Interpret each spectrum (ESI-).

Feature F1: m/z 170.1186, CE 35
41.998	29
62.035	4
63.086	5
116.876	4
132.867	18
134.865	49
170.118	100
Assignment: Ion formula probably C9H16NO2-. It comes off at 6.2 min.

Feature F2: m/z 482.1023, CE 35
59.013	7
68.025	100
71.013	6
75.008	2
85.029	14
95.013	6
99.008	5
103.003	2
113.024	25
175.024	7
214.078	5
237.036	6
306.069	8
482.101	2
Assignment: Small ions: 113.024 C5H5O3-, 95.013 C5H3O2-, 85.029 C4H5O2-, 71.013 C3H3O2-, 68.025 C2H2N3-, 59.013 C2H3O2-. Often a marker: 113.024 (hexuronic acid or hexose fragment); isomers are possible. Candidate ion formulas, none certain: C23H20N3O7S- 0.26; C15H24N5O9S2- 0.17. It comes off at 6.3 min.

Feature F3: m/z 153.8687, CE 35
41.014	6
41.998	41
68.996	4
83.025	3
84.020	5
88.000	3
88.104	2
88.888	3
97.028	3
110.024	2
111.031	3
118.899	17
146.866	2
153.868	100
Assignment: Unassigned. It comes off at 6.3 min.

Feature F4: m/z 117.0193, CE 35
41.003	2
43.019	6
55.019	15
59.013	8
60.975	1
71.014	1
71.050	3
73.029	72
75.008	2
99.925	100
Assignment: Composition C4H5O4-; not identified further. The spectrum may be mixed. It comes off at 6.6 min.

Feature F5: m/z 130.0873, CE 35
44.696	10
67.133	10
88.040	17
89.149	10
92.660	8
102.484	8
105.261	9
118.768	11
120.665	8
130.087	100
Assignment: Composition C6H12NO2-; not identified further. This scan alone may not settle the call. It comes off at 6.9 min.

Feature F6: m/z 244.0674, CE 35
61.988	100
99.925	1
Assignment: Ion formula probably C6H14NO9-. Estimated probability 0.83. It comes off at 7.1 min.

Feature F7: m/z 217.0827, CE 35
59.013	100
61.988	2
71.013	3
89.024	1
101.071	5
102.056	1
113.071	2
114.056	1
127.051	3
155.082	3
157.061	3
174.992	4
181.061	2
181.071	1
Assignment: Candidate ion formulas, none certain: C8H13N2O5- 0.92. Top candidate: [M-H]- of C8H14N2O5. Assuming C8H13N2O5-: fragment formulas: 101.071 C4H9N2O-, 59.013 C2H3O2-. The spectrum may be mixed. It comes off at 7.2 min.

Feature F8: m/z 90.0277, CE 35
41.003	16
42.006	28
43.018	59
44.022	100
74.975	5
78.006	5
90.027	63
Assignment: Composition C3H5O3-; not identified further. The selected precursor is its M+1 isotope peak. It comes off at 7.3 min.

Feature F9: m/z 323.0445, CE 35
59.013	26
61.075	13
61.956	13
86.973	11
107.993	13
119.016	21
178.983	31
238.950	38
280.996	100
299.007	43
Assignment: Losses from the precursor: C3H6 to 280.996. Small ions: 59.013 C2H3O2-. It comes off at 7.6 min.

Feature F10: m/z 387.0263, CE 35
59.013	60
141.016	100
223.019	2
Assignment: Likely salt cluster ion: C10H15O10Na4-. Estimated probability 0.86. It comes off at 7.8 min.

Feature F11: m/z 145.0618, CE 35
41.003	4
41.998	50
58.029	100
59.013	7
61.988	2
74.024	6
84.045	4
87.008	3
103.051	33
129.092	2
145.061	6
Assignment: [M-H]- of C5H10N2O3; best candidate, uncertain: CC(=O)NCC(N)C(=O)O. Class: Carboxylic acids and derivatives. Estimated probability 0.63. It comes off at 8.1 min.
Fragment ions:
- 41.003 = C2HO-
- 41.998 = CNO-
- 58.029 = C2H4NO-
- 59.013 = C2H3O2-
- 74.024 = C2H4NO2-
- 84.045 = C4H6NO-
- 103.051 = C3H7N2O2-
- 145.061 = precursor
Chance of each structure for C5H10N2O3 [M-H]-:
- 0.63 CC(=O)NCC(N)C(=O)O
- 0.13 2-acetamido-3-aminopropanoic acid, CC(=O)NC(CN)C(=O)O
- 0.24 other

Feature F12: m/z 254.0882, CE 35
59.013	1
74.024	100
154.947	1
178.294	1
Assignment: Likely formula C8H17NO8 ([M-H]-, ion C8H16NO8-). Estimated probability 0.72. It comes off at 8.3 min.
Fragment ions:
- 74.024 = C2H4NO2-

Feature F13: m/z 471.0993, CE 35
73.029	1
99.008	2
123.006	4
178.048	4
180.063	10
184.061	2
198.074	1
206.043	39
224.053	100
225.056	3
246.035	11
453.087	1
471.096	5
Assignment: Unknown. It comes off at 8.4 min.

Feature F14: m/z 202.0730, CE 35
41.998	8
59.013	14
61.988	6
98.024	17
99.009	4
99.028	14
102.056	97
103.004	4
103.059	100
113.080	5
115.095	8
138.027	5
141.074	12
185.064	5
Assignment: Small ions: 102.056 C4H8NO2-, 98.024 C4H4NO2-, 59.013 C2H3O2-. It comes off at 8.4 min.

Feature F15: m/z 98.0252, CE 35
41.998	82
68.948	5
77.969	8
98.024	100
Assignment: Ion formula probably C4H4NO2-. Estimated probability 0.60. It comes off at 8.4 min.
Fragment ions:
- 41.998 = CNO-
- 98.024 = precursor
Chance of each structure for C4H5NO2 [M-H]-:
- 0.30 Succinimide, O=C1CCC(=O)N1
- 0.70 other

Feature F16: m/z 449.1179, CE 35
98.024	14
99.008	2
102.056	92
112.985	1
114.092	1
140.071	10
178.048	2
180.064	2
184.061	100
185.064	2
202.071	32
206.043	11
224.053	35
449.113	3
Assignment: Small ions: 140.071 C7H10NO2-, 102.056 C4H8NO2-, 98.024 C4H4NO2-. It comes off at 8.4 min.

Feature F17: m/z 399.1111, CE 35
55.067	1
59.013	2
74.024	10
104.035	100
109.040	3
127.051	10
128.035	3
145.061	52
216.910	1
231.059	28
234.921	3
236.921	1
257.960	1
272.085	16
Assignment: Small ions: 145.061 C5H9N2O3-, 127.051 C5H7N2O2-, 104.035 C3H6NO3-, 74.024 C2H4NO2-. It comes off at 8.6 min.

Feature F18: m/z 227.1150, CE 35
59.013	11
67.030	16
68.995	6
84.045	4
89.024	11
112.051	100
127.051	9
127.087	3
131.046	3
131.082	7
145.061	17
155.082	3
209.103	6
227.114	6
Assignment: Tentatively CC1NC(=NCCCC(N)C(=O)O)N=C1O or a related isomer (C9H16N4O3, [M-H]-). Class: Carboxylic acids and derivatives. Estimated probability 0.61. It comes off at 8.7 min.
Fragment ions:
- 59.013 = C2H3O2-
- 67.030 = C3H3N2-
- 84.045 = C4H6NO-
- 89.024 = C3H5O3-
- 112.051 = C4H6N3O-
- 127.051 = C5H7N2O2-
- 131.082 = C5H11N2O2-
- 145.061 = C5H9N2O3-
- 209.103 = C9H13N4O2-
- 227.114 = precursor
Chance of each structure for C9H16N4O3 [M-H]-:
- 0.33 CC1NC(=NCCCC(N)C(=O)O)N=C1O
- 0.67 other

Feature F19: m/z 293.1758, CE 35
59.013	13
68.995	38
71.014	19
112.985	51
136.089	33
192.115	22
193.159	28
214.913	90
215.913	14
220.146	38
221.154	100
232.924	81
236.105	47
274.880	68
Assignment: Likely formula C17H26O4 ([M-H]-, ion C17H25O4-). Much of the strong signal is not assigned to this ion. The spectrum may be mixed. It comes off at 8.7 min.

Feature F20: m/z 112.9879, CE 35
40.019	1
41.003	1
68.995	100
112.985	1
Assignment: Likely formula C4H2O4 ([M-H]-, ion C4HO4-). It comes off at 8.9 min.

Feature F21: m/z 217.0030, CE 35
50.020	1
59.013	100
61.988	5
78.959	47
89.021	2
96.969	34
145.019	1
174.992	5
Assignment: Small ions: 59.013 C2H3O2-. Candidate ion formulas, none certain: C4H11O6P2- 0.32. It comes off at 9.0 min.

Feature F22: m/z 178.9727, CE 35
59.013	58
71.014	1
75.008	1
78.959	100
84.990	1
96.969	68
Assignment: Likely salt cluster ion: C2H5O6PNa-. Estimated probability 0.96. It comes off at 9.0 min.

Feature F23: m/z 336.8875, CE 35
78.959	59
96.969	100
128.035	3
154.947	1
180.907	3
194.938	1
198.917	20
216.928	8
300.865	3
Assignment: Likely inorganic or metal-containing ion. Estimated probability 0.80. It comes off at 9.0 min.

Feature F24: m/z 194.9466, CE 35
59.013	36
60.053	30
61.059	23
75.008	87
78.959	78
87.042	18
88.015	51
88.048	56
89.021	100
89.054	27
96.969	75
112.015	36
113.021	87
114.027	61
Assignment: Possibly a dimer of the ion at 96.969. Losses from the precursor: H3PO4 to 96.969. The spectrum may be mixed. It comes off at 9.0 min.

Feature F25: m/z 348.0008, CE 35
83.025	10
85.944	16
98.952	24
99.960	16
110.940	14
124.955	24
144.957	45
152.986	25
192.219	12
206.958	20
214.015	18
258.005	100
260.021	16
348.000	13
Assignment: Likely inorganic or metal-containing ion. Estimated probability 0.65. It comes off at 9.1 min.

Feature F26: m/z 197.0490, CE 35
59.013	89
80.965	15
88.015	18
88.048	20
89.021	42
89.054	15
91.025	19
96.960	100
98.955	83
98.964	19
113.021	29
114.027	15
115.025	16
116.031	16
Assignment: Ion formula probably C6H13O5S-. Much of the strong signal is not assigned to this ion. The spectrum may be mixed. It comes off at 9.3 min.

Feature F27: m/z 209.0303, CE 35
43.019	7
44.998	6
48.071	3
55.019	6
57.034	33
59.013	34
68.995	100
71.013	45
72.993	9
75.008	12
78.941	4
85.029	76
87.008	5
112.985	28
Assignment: [M-H]- of C6H10O8; best candidate, uncertain: Mucic acid, O=C(O)C(O)C(O)C(O)C(O)C(=O)O. Class: Organooxygen compounds. Estimated probability 0.56. It comes off at 9.4 min.
Fragment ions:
- 43.019 = C2H3O-
- 44.998 = CHO2-
- 55.019 = C3H3O-
- 57.034 = C3H5O-
- 59.013 = C2H3O2-
- 71.013 = C3H3O2-
- 72.993 = C2HO3-
- 75.008 = C2H3O3-
- 85.029 = C4H5O2-
- 87.008 = C3H3O3-
Chance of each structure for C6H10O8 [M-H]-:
- 0.56 Mucic acid, O=C(O)C(O)C(O)C(O)C(O)C(=O)O
- 0.44 other

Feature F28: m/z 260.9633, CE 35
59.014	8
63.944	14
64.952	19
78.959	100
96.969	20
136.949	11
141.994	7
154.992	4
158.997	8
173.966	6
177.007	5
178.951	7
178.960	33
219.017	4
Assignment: Likely inorganic or metal-containing ion. Estimated probability 0.80. It comes off at 9.6 min.

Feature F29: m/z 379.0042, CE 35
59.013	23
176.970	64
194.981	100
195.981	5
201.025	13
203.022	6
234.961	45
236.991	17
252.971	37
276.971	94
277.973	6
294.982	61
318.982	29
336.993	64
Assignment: Likely inorganic or metal-containing ion. Estimated probability 0.80. It comes off at 9.7 min.

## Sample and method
Species: Homo sapiens
Mass spectrometer: Thermo Orbitrap Fusion Lumos Tribrid
Sample metadata: method: HILIC negative; treatment: CD19 CAR T cell therapy; time: day 28 after CAR T infusion; clinical group: leukemia, short-term responder to CD19 CAR T therapy; material: bone marrow serum; sample source: Bone marrow serum
Data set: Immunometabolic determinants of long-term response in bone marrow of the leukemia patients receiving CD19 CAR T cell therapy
